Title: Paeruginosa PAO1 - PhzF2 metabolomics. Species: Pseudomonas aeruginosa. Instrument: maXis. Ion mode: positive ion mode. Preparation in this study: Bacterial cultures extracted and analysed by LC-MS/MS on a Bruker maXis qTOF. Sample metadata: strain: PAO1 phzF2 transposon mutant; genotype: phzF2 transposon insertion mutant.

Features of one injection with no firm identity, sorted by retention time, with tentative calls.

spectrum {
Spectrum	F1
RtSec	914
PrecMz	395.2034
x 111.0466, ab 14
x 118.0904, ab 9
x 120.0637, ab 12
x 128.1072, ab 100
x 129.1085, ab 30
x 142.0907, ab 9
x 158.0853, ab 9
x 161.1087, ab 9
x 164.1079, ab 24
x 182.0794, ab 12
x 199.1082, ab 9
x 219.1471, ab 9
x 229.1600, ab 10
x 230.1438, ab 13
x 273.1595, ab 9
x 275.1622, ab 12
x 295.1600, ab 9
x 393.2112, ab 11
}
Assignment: Small ions: 128.1072 C7H14NO+. Formula: undetermined. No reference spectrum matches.

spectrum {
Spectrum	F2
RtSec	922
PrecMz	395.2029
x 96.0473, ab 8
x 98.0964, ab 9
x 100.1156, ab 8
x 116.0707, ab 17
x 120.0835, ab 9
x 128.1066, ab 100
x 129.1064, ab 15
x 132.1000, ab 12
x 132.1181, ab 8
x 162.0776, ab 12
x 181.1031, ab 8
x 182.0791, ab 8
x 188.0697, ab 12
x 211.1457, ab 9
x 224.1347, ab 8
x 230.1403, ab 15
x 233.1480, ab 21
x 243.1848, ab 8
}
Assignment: Neutral losses: C6H10O5 to 233.1480. Small ions: 162.0776 C7H8N5+, 116.0707 C5H10NO2+, 98.0964 C6H12N+. Formula: undetermined. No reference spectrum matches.

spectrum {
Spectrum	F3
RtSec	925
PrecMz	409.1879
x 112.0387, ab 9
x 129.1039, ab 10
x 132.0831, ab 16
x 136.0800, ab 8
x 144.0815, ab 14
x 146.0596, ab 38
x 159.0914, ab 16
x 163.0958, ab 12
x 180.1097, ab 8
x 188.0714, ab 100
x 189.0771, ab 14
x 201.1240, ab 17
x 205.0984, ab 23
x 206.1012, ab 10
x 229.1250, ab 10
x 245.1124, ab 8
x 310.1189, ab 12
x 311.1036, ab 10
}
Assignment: Likely formula C22H24N4O4 ([M+H]+, ion C22H25N4O4+).
Peaks: 311.1036 = C17H15N2O4+ | 310.1189 = C17H16N3O3+ | 205.0984 = C11H13N2O2+ | 201.1240 = C9H17N2O3+ | 188.0714 = C11H10NO2+ | 163.0958 = C7H15O4+ | 159.0914 = C10H11N2+ | 146.0596 = C9H8NO+ | 144.0815 = C10H10N+ | 112.0387 = C5H6NO2+

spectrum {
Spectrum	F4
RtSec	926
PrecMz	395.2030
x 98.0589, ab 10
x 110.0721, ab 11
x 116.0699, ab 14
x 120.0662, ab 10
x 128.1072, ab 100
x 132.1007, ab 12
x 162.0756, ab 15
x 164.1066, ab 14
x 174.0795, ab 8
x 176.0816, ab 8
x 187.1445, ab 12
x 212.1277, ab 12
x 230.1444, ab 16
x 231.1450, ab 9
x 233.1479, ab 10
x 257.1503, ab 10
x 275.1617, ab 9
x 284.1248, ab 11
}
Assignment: Small ions: 128.1072 C7H14NO+, 120.0662 C4H10NO3+. Formula: undetermined. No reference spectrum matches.

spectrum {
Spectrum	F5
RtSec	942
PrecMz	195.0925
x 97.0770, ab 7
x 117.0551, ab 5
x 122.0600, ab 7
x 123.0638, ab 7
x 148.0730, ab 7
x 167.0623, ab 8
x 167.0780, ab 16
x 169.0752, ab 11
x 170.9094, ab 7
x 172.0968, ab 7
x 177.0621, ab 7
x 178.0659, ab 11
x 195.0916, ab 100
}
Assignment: Best ion formula, uncertain: C13H11N2+.

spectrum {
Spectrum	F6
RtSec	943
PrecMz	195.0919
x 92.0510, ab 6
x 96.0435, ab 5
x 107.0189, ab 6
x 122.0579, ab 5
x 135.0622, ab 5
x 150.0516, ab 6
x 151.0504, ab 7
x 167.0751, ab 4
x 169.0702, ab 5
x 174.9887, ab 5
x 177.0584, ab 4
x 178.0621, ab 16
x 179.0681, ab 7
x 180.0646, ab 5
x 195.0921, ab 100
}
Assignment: Best ion formula, uncertain: C13H11N2+.

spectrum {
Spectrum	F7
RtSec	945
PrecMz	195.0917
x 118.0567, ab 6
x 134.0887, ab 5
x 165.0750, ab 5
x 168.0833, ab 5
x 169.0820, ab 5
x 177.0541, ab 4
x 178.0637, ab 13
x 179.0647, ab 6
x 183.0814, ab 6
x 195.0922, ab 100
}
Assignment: Best ion formula, uncertain: C13H11N2+. This scan alone may not settle the call.

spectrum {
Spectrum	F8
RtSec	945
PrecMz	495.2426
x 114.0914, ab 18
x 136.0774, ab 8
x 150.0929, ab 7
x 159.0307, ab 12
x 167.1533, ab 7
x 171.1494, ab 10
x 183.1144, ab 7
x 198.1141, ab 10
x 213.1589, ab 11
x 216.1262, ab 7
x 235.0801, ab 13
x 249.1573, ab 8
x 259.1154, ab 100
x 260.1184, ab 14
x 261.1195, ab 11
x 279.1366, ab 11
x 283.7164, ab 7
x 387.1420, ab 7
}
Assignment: Small ions: 171.1494 C9H19N2O+, 114.0914 C6H12NO+. Formula: undetermined. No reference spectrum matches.

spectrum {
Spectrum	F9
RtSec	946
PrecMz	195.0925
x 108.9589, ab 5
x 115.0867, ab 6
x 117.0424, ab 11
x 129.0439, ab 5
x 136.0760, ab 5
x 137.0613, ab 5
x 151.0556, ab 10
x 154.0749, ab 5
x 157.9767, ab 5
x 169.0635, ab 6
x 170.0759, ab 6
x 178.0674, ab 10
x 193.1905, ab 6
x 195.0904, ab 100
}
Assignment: Best ion formula, uncertain: C13H11N2+.

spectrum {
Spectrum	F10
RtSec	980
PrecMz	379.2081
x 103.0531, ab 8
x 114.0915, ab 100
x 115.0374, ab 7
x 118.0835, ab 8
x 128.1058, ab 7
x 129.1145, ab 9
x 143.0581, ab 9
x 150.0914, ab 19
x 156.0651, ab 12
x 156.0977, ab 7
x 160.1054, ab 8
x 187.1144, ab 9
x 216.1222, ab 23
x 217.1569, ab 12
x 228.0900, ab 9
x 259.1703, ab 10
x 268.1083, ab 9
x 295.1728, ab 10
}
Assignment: Small ions: 150.0914 C9H12NO+, 114.0915 C6H12NO+. Formula: undetermined. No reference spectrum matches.

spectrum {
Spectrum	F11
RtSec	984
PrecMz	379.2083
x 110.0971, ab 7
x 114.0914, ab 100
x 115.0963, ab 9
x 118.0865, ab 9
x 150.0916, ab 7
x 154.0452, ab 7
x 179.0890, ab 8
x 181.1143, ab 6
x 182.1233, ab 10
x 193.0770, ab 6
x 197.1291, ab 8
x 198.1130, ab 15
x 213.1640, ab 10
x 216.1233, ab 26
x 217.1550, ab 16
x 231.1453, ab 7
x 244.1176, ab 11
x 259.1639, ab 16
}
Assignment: Neutral losses: C6H10O5 to 217.1550. Small ions: 150.0916 C9H12NO+, 118.0865 C5H12NO2+, 114.0914 C6H12NO+, 110.0971 C7H12N+. Candidate ion formulas, none certain: C16H31N2O8+, score 0.14. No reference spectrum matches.

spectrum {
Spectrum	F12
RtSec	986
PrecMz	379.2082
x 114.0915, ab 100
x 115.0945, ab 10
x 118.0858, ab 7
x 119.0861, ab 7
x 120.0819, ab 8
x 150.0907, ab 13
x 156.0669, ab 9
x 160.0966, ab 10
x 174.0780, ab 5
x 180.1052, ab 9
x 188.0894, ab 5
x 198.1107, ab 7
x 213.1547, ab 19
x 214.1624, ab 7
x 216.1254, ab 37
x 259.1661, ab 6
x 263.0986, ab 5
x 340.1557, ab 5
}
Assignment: Small ions: 119.0861 C9H11+, 118.0858 C5H12NO2+, 114.0915 C6H12NO+. Formula: undetermined. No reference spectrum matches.

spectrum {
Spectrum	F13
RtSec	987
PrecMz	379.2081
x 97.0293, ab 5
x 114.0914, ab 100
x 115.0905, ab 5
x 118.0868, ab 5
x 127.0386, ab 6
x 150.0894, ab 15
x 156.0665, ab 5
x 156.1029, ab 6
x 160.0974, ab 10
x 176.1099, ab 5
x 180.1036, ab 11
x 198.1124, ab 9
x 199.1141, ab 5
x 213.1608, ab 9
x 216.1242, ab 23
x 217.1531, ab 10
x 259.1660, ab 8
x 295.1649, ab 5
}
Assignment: Small ions: 160.0974 C7H14NO3+, 118.0868 C5H12NO2+, 114.0914 C6H12NO+. Candidate ion formulas, none certain: C16H31N2O8+, score 0.25. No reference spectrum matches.

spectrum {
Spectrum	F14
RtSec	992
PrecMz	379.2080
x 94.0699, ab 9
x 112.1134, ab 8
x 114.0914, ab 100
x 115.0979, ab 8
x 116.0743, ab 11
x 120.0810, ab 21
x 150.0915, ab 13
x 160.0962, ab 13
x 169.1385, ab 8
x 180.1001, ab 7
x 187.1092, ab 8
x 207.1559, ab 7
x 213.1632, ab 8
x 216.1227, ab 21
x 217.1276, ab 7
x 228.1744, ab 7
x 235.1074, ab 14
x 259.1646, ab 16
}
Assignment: Small ions: 150.0915 C9H12NO+, 120.0810 C8H10N+, 115.0979 C4H11N4+, 114.0914 C6H12NO+. Formula: undetermined. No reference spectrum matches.

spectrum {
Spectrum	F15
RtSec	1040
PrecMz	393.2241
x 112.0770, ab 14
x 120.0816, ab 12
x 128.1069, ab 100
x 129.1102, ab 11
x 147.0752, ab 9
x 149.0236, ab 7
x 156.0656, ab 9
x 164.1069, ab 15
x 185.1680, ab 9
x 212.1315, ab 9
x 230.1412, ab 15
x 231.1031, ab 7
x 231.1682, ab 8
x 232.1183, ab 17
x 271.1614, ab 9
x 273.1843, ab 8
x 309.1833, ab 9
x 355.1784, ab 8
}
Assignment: Small ions: 156.0656 C7H10NO3+, 128.1069 C7H14NO+. Formula: undetermined. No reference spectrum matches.

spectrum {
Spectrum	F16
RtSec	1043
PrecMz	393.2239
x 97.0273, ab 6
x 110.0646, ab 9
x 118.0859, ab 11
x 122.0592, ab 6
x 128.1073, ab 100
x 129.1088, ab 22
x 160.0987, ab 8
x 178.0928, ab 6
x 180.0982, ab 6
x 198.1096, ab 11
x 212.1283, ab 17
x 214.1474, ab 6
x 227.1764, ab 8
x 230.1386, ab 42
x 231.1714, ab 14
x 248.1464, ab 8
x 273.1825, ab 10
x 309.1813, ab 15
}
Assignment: Neutral losses: C6H10O5 to 231.1714. Small ions: 128.1073 C7H14NO+, 118.0859 C5H12NO2+. Candidate ion formulas, none certain: C17H33N2O8+, score 0.27. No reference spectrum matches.

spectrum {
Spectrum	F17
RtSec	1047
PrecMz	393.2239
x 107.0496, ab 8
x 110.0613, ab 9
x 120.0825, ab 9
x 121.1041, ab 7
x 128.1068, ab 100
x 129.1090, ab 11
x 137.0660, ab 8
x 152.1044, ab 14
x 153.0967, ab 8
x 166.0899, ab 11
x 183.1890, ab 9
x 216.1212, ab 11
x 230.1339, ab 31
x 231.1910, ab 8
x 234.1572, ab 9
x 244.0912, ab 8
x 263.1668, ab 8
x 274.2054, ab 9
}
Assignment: Small ions: 107.0496 C7H7O+. Formula: undetermined. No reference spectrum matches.

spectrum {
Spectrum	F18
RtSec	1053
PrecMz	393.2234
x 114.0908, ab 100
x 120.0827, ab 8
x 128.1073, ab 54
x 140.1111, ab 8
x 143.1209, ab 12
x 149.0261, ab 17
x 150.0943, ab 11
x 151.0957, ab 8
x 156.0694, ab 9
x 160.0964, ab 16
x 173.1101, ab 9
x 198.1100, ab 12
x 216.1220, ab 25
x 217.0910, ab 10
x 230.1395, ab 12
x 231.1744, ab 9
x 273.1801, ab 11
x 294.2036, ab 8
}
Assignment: Small ions: 128.1073 C7H14NO+. Formula: undetermined. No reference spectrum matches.

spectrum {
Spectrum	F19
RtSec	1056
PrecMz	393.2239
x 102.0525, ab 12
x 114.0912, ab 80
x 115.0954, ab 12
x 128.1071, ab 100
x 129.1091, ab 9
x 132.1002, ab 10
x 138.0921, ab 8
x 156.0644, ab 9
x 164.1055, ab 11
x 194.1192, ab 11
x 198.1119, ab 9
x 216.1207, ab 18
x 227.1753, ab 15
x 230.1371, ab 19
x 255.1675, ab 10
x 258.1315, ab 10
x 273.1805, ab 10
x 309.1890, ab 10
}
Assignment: Small ions: 138.0921 C8H12NO+, 128.1071 C7H14NO+, 114.0912 C6H12NO+. Formula: undetermined. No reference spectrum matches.

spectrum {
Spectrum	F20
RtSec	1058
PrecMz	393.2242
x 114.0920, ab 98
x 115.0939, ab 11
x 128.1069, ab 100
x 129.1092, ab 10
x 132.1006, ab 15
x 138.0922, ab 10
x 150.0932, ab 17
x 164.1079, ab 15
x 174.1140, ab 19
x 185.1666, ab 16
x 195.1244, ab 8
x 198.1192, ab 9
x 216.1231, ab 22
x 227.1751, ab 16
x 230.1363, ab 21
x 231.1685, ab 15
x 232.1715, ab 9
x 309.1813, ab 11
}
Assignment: Small ions: 138.0922 C8H12NO+, 128.1069 C7H14NO+, 114.0920 C6H12NO+. Formula: undetermined. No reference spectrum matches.

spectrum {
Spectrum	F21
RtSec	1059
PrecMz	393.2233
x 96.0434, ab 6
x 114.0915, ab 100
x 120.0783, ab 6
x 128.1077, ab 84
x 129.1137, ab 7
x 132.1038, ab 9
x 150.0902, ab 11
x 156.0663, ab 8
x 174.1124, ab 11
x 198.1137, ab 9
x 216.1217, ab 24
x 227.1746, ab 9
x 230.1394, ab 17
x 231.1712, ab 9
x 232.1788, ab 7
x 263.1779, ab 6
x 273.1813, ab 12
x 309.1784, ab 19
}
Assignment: Small ions: 156.0663 C7H10NO3+, 128.1077 C7H14NO+, 114.0915 C6H12NO+. Formula: undetermined. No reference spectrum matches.

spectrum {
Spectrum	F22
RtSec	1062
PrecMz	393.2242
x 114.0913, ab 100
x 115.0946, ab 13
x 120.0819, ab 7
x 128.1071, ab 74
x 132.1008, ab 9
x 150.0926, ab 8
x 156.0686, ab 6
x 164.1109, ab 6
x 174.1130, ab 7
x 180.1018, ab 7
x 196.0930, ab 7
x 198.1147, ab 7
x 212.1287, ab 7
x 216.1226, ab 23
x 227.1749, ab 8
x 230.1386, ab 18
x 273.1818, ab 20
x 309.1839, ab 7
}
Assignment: Small ions: 174.1130 C8H16NO3+, 128.1071 C7H14NO+, 114.0913 C6H12NO+. Candidate ion formulas, none certain: C17H33N2O8+, score 0.38. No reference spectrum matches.

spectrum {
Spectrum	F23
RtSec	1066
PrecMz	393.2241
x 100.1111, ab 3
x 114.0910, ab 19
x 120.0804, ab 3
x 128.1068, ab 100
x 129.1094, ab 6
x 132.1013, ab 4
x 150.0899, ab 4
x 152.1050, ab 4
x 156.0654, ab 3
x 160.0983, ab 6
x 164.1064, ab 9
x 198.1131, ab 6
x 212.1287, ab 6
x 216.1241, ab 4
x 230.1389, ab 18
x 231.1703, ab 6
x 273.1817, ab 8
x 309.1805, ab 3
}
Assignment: Best ion formula, uncertain: C17H33N2O8+.
Peaks: 273.1817 = C13H25N2O4+ | 231.1703 = C11H23N2O3+ | 230.1389 = C11H20NO4+ | 212.1287 = C11H18NO3+ | 198.1131 = C10H16NO3+ | 164.1064 = C10H14NO+ | 132.1013 = C6H14NO2+ | 128.1068 = C7H14NO+ | 114.0910 = C6H12NO+

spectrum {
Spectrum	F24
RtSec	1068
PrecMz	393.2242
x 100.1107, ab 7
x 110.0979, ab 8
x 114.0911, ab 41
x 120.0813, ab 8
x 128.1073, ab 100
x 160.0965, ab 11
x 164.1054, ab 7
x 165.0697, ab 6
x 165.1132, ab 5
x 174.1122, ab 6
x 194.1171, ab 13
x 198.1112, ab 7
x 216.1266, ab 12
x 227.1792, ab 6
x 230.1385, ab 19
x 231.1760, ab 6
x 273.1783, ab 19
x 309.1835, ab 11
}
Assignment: Best ion formula, uncertain: C17H33N2O8+.
Peaks: 230.1385 = C11H20NO4+ | 216.1266 = C13H16N2O+• | 194.1171 = C11H16NO2+ | 174.1122 = C8H16NO3+ | 165.1132 = C7H17O4+ | 165.0697 = C13H9+ | 160.0965 = C7H14NO3+ | 128.1073 = C7H14NO+ | 120.0813 = C8H10N+ | 114.0911 = C6H12NO+

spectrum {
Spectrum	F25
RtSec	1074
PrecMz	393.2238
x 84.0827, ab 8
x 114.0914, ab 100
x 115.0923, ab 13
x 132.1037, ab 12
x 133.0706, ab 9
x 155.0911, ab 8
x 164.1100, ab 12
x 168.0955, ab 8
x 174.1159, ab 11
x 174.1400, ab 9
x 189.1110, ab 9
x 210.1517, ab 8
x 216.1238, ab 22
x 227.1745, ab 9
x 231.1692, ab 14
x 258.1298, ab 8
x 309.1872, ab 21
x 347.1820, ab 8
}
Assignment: Neutral losses: C6H10O5 to 231.1692. Small ions: 114.0914 C6H12NO+. Formula: undetermined. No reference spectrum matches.
